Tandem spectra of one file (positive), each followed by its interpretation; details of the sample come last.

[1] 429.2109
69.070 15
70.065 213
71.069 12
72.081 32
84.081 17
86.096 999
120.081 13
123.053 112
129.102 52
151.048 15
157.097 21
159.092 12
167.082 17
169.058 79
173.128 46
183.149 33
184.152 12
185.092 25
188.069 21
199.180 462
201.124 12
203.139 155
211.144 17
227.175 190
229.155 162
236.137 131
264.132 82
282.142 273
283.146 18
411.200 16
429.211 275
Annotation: [M+Na]+ of C20H30N4O5; a weak lead is Gln-Leu-Phe, CC(C)CC(NC(=O)C(N)CCC(N)=O)C(=O)NC(Cc1ccccc1)C(=O)O or something close to it. Likely class: Polypeptides. Another ion of the same compound would help confirm this. RT 198 s.
Peaks: 429.211 C20H30N4NaO5+ precursor; 282.142 C11H21N3NaO4+; 264.132 C11H19N3NaO3+; 236.137 C10H19N3NaO2+; 229.155 C11H21N2O3+; 227.175 C12H23N2O2+; 203.139 C9H19N2O3+; 199.180 C11H23N2O+; 173.128 C8H17N2O2+; 169.058 C5H10N2NaO3+; 129.102 C6H13N2O+; 123.053 C4H8N2NaO+; 86.096 C5H12N+; 70.065 C4H8N+

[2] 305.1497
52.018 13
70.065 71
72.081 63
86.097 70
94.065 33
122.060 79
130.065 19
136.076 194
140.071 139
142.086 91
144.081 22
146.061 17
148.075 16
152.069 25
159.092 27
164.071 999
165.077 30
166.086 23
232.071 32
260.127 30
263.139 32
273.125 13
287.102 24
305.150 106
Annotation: Ion formula probably C16H21N2O4+. RT 205 s.
Peaks: 305.150 C16H21N2O4+ precursor; 164.071 C9H10NO2+; 142.086 C7H12NO2+; 140.071 C7H10NO2+; 136.076 C8H10NO+; 122.060 C7H8NO+; 86.097 C5H12N+; 72.081 C4H10N+; 70.065 C4H8N+

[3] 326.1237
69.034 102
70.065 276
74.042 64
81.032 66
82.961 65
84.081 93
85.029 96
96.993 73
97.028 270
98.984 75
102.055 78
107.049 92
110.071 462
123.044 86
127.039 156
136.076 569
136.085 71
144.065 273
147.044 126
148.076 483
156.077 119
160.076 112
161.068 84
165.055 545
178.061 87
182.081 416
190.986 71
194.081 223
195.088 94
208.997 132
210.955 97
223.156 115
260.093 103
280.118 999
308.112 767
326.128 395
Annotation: Ion formula probably C15H20NO7+. RT 49 s.
Peaks: 308.112 C15H18NO6+; 280.118 C14H18NO5+; 194.081 C10H12NO3+; 182.081 C9H12NO3+; 165.055 C9H9O3+; 160.076 C10H10NO+; 148.076 C9H10NO+; 147.044 C9H7O2+; 144.065 C6H10NO3+; 136.076 C8H10NO+; 127.039 C6H7O3+; 123.044 C7H7O2+; 107.049 C7H7O+; 102.055 C4H8NO2+; 97.028 C5H5O2+; 85.029 C4H5O2+; 84.081 C5H10N+; 70.065 C4H8N+; 69.034 C4H5O+

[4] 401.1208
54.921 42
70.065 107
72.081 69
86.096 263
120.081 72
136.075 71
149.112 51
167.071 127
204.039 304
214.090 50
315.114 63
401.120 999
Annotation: By mass alone: 136.075 C8H10NO+, 120.081 C8H10N+, 86.096 C5H12N+, 72.081 C4H10N+, 70.065 C4H8N+. RT 236 s.

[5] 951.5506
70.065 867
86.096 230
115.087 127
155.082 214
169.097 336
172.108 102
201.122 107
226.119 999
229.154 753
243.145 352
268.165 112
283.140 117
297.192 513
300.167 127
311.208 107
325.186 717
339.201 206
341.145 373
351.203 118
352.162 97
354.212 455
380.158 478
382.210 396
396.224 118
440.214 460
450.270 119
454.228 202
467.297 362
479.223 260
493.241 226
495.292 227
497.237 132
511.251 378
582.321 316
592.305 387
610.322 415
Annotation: By mass alone: 172.108 C7H14N3O2+, 169.097 C8H13N2O2+, 155.082 C7H11N2O2+, 115.087 C5H11N2O+, 86.096 C5H12N+, 70.065 C4H8N+. RT 242 s.

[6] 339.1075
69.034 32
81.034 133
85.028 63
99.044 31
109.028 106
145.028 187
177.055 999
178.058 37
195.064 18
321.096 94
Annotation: [M+H-H2O]+ of C16H20O9; a weak lead is HY-N2723, COc1cc(C=CC(=O)OCC2OC(O)C(O)C(O)C2O)ccc1O or something close to it. Likely class: Cinnamic acids and derivatives. RT 249 s.
Structure candidates for C16H20O9 [M+H-H2O]+, most likely first: HY-N2723, COc1cc(C=CC(=O)OCC2OC(O)C(O)C(O)C2O)ccc1O (19%); Feruloyl Hexoside, COc1cc(C=CC(=O)OC2OC(CO)C(O)C(O)C2O)ccc1O (14%); none of these (67%)
Peaks: 321.096 C16H17O7+; 177.055 C10H9O3+; 145.028 C9H5O2+; 109.028 C6H5O2+; 85.028 C4H5O2+; 81.034 C5H5O+

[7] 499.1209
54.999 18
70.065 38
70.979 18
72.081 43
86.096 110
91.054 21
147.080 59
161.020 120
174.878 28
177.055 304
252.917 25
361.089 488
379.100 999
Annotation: By mass alone: 86.096 C5H12N+. RT 249 s.

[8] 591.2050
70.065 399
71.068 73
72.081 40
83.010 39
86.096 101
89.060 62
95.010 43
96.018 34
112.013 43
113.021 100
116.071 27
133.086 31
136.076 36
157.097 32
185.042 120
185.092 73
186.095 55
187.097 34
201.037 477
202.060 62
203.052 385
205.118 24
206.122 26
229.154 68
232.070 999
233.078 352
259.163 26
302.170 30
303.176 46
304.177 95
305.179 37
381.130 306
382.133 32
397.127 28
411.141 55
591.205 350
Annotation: By mass alone: 89.060 C4H9O2+, 86.096 C5H12N+, 70.065 C4H8N+. RT 206 s.

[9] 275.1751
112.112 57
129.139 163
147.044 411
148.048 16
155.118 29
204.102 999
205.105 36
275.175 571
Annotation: Likely O=C(C=Cc1ccc(O)cc1)NCCCN1CCCC1 (C16H22N2O2, [M+H]+). Likely class: Cinnamic acids and derivatives. RT 158 s.
Structure candidates for C16H22N2O2 [M+H]+, most likely first: O=C(C=Cc1ccc(O)cc1)NCCCN1CCCC1 (72%); none of these (28%)
Peaks: 275.175 C16H23N2O2+ precursor; 204.102 C12H14NO2+; 147.044 C9H7O2+ coumaroyl acylium; 129.139 C7H17N2+; 112.112 C7H14N+

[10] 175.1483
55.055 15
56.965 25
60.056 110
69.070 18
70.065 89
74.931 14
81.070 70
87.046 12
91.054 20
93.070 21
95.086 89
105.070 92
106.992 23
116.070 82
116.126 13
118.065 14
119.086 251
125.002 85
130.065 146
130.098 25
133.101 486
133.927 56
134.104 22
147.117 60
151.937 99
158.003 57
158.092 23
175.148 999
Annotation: Mass differences fit C2H4 to 147.117, C3H6 to 133.101, C4H8 to 119.086. By mass alone: 147.117 C11H15+, 133.101 C10H13+, 119.086 C9H11+, 105.070 C8H9+, 95.086 C7H11+, 81.070 C6H9+. RT 242 s.

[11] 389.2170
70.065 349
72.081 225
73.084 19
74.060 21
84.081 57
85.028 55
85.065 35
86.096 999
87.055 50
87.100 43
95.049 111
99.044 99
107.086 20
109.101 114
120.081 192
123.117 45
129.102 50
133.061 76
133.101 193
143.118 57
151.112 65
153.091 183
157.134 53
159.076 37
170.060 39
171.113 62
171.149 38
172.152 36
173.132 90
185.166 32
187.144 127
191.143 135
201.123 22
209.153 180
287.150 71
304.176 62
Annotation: Mass differences fit C6H12O6 to 209.153. By mass alone: 173.132 C13H17+, 171.113 C8H15N2O2+, 157.134 C8H17N2O+, 153.091 C9H13O2+, 151.112 C10H15O+, 143.118 C7H15N2O+, 133.101 C10H13+, 120.081 C8H10N+, 109.101 C8H13+, 99.044 C5H7O2+, 95.049 C6H7O+, 87.055 C3H7N2O+, 86.096 C5H12N+, 85.028 C4H5O2+, 84.081 C5H10N+, 72.081 C4H10N+, 70.065 C4H8N+. RT 175 s.

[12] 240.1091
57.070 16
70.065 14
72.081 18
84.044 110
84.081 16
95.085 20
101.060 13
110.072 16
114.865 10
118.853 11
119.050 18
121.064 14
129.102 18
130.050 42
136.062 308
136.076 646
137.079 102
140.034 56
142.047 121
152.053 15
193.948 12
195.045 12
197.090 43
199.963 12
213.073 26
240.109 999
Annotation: Tentative formulas, best first: C9H14N5O3+ (score 0.69, explains 79%). Top candidate: [M+H]+ of C9H13N5O3. Assuming C9H14N5O3+: main product ions: 140.034 C6H6NO3+, 136.062 C5H6N5+, 130.050 C5H8NO3+, 84.044 C4H6NO+. RT 55 s.

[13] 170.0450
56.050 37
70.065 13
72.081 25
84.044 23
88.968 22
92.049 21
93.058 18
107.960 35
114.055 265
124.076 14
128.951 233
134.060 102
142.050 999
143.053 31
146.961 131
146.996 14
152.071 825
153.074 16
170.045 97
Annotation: Ion formula C7H8NO4+; adduct and structure open. Another ion of the same compound would help confirm this. RT 74 s.

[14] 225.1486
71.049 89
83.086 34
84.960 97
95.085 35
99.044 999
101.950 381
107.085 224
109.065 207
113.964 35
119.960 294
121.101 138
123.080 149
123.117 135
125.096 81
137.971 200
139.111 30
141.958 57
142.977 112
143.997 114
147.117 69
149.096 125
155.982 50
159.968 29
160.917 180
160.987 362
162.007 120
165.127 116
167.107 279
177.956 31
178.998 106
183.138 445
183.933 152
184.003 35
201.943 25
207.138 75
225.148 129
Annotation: Ion formula probably C13H21O3+. RT 242 s.
Peaks: 225.148 C13H21O3+ precursor; 207.138 C13H19O2+; 183.138 C11H19O2+; 167.107 C10H15O2+; 165.127 C11H17O+; 149.096 C10H13O+; 147.117 C11H15+; 125.096 C8H13O+; 123.117 C9H15+; 123.080 C8H11O+; 121.101 C9H13+; 109.065 C7H9O+; 107.085 C8H11+; 99.044 C5H7O2+; 71.049 C4H7O+

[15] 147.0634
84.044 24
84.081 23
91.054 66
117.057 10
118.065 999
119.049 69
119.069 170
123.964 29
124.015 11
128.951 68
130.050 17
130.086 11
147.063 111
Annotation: Ion formula C9H8NO+; adduct and structure open. Likely class: Indoles and derivatives. The selected precursor is its M+1 isotope peak. RT 160 s.

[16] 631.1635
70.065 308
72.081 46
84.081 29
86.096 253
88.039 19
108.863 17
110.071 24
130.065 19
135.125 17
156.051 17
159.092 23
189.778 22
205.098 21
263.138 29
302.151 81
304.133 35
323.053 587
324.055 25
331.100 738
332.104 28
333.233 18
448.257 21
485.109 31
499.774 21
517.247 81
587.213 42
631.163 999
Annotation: By mass alone: 86.096 C5H12N+, 72.081 C4H10N+, 70.065 C4H8N+. RT 218 s.

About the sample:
Organism listed for the study: Mammalia
Instrument: Q Exactive
Study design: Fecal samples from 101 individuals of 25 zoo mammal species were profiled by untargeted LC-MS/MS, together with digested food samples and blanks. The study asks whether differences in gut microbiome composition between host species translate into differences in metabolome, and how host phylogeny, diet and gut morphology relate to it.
Material: in vitro digested food
Extract: 50% methanol
Method: LC-MS/MS, Q Exactive, DDA
Dataset: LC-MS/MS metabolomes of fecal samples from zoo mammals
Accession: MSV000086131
